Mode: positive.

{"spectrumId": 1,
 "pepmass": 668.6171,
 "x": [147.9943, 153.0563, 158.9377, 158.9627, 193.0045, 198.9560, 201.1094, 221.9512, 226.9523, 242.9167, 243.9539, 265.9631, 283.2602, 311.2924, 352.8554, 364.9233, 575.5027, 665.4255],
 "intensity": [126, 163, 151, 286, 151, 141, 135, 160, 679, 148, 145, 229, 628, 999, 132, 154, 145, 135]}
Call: Best ion formula, uncertain: C41H82NO5+. Much of the strong signal is not assigned to this ion. Retention 9.1 min.

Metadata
Acquired on: maXis
This injection: material: natural product library compound MLS001075531; run type: standard; method: Bruker maXis qTOF, positive ESI, C18 reversed phase LC-MS/MS
Project: NIH Natural Products Library
